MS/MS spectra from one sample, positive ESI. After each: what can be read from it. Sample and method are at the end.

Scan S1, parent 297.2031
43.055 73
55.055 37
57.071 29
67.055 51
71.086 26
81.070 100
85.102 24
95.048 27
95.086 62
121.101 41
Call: Formula candidates: C17H29O4+ (score 0.28, explains 85%). Fragments with one fitting formula: 95.086 C7H11+, 85.102 C6H13+, 81.070 C6H9+, 71.086 C5H11+, 67.055 C5H7+, 57.071 C4H9+, 55.055 C4H7+, 43.055 C3H7+.

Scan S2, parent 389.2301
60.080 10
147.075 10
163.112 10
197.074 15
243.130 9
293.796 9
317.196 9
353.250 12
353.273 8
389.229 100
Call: Fragments with one fitting formula: 163.112 C11H15O+, 147.075 C5H11N2O3+, 60.080 C3H10N+.

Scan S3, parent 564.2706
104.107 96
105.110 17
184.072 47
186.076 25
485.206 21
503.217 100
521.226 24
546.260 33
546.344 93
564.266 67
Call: Precursor loses H2O to 546.260. Fragments with one fitting formula: 104.107 C5H14NO+. Commonly read as 104.107 (choline), though other structures fit.

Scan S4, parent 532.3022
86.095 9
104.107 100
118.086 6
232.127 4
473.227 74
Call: C24H48NNaO8P+; most likely C24H48NO8P as [M+Na]+. No structure assigned. Likely class: Glycerophospholipids.
Peak assignments: 86.095 C5H12N+; 104.107 C5H14NO+; 118.086 C5H12NO2+; 473.227 C21H39NaO8P+

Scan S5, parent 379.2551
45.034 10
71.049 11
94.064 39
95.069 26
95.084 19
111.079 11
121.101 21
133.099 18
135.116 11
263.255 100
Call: Fragments with one fitting formula: 121.101 C9H13+, 45.034 C2H5O+.

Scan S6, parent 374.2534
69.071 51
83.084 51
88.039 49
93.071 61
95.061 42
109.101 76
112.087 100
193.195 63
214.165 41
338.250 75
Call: Fragments with one fitting formula: 109.101 C8H13+, 95.061 C5H7N2+, 93.071 C7H9+, 88.039 C3H6NO2+.

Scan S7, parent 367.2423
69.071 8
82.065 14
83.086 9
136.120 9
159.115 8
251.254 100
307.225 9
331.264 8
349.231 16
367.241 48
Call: Precursor loses H2O to 349.231. Fragments with one fitting formula: 83.086 C6H11+, 82.065 C5H8N+, 69.071 C5H9+.

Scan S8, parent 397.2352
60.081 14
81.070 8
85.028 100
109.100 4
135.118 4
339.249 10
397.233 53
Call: Fragments with one fitting formula: 85.028 C4H5O2+, 81.070 C6H9+, 60.081 C3H10N+. Commonly read as 85.028 (the acylcarnitine marker), though other structures fit.

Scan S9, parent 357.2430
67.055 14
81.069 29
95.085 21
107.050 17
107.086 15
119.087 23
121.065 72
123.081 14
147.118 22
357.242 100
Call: Ion formula probably C23H33O3+.
Peak assignments: 67.055 C5H7+; 81.069 C6H9+; 95.085 C7H11+; 107.050 C7H7O+; 107.086 C8H11+; 121.065 C8H9O+; 123.081 C8H11O+; 357.242 C23H33O3+ (precursor)
Chance of each structure for C23H32O3 [M+H]+: CC(=O)OC(C)C1CCC2C3CCC4=CC(=O)C=CC4(C)C3CCC12C, p=0.07; CCC(=O)OC1C(C)CC2C3CCC4=CC(=O)C=CC4(C)C3CCC21C, p=0.06; CC(C)C(=O)OC1CCC2C3CCC4=CC(=O)C=CC4(C)C3CCC12C, p=0.04; CC(COC=O)C1CCC2C3CCC4=CC(=O)C=CC4(C)C3CCC12C, p=0.04; something else, p=0.79

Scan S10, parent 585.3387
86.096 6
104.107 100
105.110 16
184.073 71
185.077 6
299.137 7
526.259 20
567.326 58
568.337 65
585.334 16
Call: Formula candidates: C29H49N2O10+ (score 0.19, explains 83%). Precursor loses H2O to 567.326. Fragments with one fitting formula: 104.107 C5H14NO+, 86.096 C5H12N+. Commonly read as 104.107 (choline), though other structures fit.

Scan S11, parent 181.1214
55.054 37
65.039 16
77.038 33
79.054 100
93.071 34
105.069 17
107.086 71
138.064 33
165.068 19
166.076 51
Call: C11H17O2+; most likely C11H16O2 as [M+H]+. No structure assigned.
Peak assignments: 55.054 C4H7+; 65.039 C5H5+; 77.038 C6H5+; 79.054 C6H7+; 93.071 C7H9+; 105.069 C8H9+; 107.086 C8H11+
Chance of each structure for C11H16O2 [M+H]+: Dihydroactinidiolide, CC1(C)CCCC2(C)OC(=O)C=C12, p=0.24; something else, p=0.76

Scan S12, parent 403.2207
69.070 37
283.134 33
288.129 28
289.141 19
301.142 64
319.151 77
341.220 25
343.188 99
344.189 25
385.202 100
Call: Fragments with one fitting formula: 69.070 C5H9+.

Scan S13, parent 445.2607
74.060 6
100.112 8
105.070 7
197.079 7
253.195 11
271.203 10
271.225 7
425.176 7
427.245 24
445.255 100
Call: Fragments with one fitting formula: 105.070 C8H9+, 100.112 C6H14N+, 74.060 C3H8NO+.

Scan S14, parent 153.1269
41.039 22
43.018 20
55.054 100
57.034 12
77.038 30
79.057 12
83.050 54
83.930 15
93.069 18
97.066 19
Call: C10H17O+; most likely C10H16O as [M+H]+. No structure assigned.
Peak assignments: 41.039 C3H5+; 43.018 C2H3O+; 55.054 C4H7+; 57.034 C3H5O+; 77.038 C6H5+; 83.050 C5H7O+; 93.069 C7H9+

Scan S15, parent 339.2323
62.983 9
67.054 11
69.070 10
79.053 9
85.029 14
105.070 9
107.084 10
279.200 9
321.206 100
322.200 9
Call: Fragments with one fitting formula: 105.070 C8H9+, 85.029 C4H5O2+, 69.070 C5H9+, 67.054 C5H7+.

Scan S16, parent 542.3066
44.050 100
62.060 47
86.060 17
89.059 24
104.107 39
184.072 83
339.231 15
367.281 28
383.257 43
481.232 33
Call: Formula candidates: C26H44N3O9+ (score 0.42, explains 94%). Fragments with one fitting formula: 104.107 C5H14NO+, 89.059 C4H9O2+, 86.060 C4H8NO+, 62.060 C2H8NO+, 44.050 C2H6N+. Commonly read as 104.107 (choline), 89.059 (polyethylene glycol unit), though other structures fit.

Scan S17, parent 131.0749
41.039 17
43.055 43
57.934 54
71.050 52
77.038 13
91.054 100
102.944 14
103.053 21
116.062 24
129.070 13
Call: Fragments with one fitting formula: 91.054 C7H7+. Commonly read as 91.054 (benzyl or tropylium), though other structures fit.

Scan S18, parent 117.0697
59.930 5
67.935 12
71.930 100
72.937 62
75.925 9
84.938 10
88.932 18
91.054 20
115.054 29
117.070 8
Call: Ion formula probably C9H9+. This spectrum alone may not be enough to confirm it. Some main peaks are unassigned, so the spectrum may be mixed.

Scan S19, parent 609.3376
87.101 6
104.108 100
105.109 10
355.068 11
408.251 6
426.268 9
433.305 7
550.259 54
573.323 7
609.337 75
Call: Fragments with one fitting formula: 104.108 C5H14NO+. Commonly read as 104.108 (choline), though other structures fit.

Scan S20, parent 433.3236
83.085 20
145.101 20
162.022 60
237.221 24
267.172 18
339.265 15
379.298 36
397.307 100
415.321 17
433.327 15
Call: Fragments with one fitting formula: 145.101 C11H13+, 83.085 C6H11+.

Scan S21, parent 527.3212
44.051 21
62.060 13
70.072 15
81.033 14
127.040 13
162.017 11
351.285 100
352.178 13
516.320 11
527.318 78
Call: Ion formula probably C28H47O9+. Some main peaks are unassigned, so the spectrum may be mixed.

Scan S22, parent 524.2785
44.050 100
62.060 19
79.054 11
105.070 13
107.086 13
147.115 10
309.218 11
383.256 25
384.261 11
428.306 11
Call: Fragments with one fitting formula: 107.086 C8H11+, 105.070 C8H9+, 79.054 C6H7+, 62.060 C2H8NO+, 44.050 C2H6N+.

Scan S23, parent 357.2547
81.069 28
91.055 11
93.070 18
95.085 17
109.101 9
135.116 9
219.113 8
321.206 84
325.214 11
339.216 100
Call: Formula candidates: C22H33N2O2+ (score 0.13, explains 79%). Fragments with one fitting formula: 109.101 C8H13+, 95.085 C7H11+, 93.070 C7H9+, 91.055 C7H7+.

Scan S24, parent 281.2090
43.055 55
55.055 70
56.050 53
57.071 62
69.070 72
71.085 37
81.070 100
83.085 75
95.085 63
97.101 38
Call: Ion formula probably C17H29O3+.
Peak assignments: 43.055 C3H7+; 55.055 C4H7+; 57.071 C4H9+; 69.070 C5H9+; 71.085 C5H11+; 81.070 C6H9+; 83.085 C6H11+; 95.085 C7H11+; 97.101 C7H13+

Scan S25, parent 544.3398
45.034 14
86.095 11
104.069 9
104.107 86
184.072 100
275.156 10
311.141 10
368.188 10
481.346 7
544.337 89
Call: Probably LPC 20:4, C28H50NO7P, as [M+H]+.
Peak assignments: 45.034 C2H5O+; 86.095 C5H12N+; 104.069 C4H10NO2+; 104.107 C5H14NO+; 184.072 C5H15NO4P+; 311.141 C16H24O4P+; 544.337 C28H51NO7P+ (precursor)

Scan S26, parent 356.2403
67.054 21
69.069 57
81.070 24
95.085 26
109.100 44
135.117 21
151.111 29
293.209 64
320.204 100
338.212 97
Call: Fragments with one fitting formula: 135.117 C10H15+, 95.085 C7H11+, 81.070 C6H9+, 69.069 C5H9+, 67.054 C5H7+.

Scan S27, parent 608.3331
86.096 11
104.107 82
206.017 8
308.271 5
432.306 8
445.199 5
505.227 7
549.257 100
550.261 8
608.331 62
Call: Precursor loses C3H9N to 549.257. Fragments with one fitting formula: 104.107 C5H14NO+, 86.096 C5H12N+. Commonly read as 104.107 (choline), though other structures fit.

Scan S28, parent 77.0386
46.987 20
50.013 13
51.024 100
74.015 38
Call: Ion formula probably C6H5+. May be an in-source fragment.
Peak assignments: 51.024 C4H3+

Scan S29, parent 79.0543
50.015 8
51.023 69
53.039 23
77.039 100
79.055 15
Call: Ion formula probably C6H7+.

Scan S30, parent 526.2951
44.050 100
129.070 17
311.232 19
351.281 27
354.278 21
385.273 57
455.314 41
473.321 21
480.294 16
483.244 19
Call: Precursor loses C2H8NO4P to 385.273. Fragments with one fitting formula: 129.070 C10H9+, 44.050 C2H6N+.

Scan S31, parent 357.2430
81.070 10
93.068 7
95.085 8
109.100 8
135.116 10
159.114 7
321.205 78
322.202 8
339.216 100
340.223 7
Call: Fragments with one fitting formula: 95.085 C7H11+, 81.070 C6H9+.

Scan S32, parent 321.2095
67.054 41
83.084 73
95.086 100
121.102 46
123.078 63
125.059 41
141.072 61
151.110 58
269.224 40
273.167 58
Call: Fragments with one fitting formula: 121.102 C9H13+, 95.086 C7H11+, 67.054 C5H7+.

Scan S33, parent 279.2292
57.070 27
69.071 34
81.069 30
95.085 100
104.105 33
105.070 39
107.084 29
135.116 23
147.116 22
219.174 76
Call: Ion formula probably C18H31O2+.
Peak assignments: 57.070 C4H9+; 69.071 C5H9+; 81.069 C6H9+; 95.085 C7H11+; 105.070 C8H9+; 107.084 C8H11+; 135.116 C10H15+; 147.116 C11H15+; 219.174 C15H23O+

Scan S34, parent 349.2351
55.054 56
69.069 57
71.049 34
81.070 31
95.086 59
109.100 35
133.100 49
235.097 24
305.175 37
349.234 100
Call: Ion formula probably C21H33O4+.
Peak assignments: 55.054 C4H7+; 69.069 C5H9+; 71.049 C4H7O+; 81.070 C6H9+; 95.086 C7H11+; 109.100 C8H13+; 133.100 C10H13+; 235.097 C13H15O4+; 305.175 C18H25O4+; 349.234 C21H33O4+ (precursor)

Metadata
Organism or sample type: Homo sapiens
Instrument: 6545 Q-TOF LC/MS
Title: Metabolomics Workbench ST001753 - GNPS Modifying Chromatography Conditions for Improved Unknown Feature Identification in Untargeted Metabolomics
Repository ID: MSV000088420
